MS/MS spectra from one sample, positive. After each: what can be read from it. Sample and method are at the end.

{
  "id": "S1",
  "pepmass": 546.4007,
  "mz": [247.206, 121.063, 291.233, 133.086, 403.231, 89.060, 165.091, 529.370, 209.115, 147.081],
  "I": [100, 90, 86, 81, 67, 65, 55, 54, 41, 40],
  "assignment": ["C17H27O+", "", "", "", "C20H35O8+", "", "C10H13O2+", "C29H53O8+", "", "C10H11O+"]
}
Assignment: C29H56NO8+; most likely C29H52O8 as [M+NH4]+. No structure assigned. A better scan would help confirm this. RT 6.9 min.
Possible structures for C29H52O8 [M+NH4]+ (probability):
  CCCCCCCCCc1ccc(OCCOCCOCCOCCOCCOCCOCCO)cc1 (0.19)
  CCCCCCC(C)(C)c1ccc(OCCOCCOCCOCCOCCOCCOCCO)cc1 (0.15)
  none of these (0.66)

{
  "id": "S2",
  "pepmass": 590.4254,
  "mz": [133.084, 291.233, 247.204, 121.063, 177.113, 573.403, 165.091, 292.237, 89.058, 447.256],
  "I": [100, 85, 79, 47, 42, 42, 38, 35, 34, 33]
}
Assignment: Composition C31H60NO9+; not identified further. A better scan would help confirm this. RT 6.9 min.

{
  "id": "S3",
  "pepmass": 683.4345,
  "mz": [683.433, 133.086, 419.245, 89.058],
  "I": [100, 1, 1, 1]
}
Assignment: Ion formula probably C35H64NaO11+. Another ion of the same compound would help confirm this. RT 7.0 min.

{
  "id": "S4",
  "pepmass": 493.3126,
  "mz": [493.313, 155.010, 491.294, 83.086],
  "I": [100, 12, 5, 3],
  "assignment": ["precursor", "", "", "C6H11+"]
}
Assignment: Ion formula probably C26H46NaO7+. A better scan would help confirm this. RT 7.1 min.

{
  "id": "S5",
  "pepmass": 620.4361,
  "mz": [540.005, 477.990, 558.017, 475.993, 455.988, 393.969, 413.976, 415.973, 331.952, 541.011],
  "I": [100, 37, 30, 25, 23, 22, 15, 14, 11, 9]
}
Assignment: Composition C32H62NO10+; not identified further. A better scan would help confirm this. Much of the strong signal is not assigned to this ion. RT 7.1 min.

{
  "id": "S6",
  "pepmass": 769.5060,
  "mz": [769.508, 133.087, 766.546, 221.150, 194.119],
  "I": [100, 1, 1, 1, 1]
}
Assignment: Ion formula probably C40H74NaO12+. Another ion of the same compound would help confirm this. RT 7.7 min.

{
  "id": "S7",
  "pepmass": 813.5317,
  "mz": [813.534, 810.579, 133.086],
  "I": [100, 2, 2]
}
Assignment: Ion formula probably C42H78NaO13+. Another ion of the same compound would help confirm this. RT 7.7 min.

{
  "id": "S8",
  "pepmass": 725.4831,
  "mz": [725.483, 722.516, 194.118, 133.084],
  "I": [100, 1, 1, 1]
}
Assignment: Ion formula probably C38H70NaO11+. Another ion of the same compound would help confirm this. RT 7.7 min.

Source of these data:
Organism: Homo sapiens
Acquired on: maXis
Preparation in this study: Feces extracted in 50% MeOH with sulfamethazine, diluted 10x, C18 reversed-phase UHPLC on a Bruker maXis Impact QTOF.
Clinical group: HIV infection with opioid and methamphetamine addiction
Method: C18 RP-UHPLC, Bruker maXis Impact
Extract: 50% methanol
Treatment: no buffer
Material: feces
Project: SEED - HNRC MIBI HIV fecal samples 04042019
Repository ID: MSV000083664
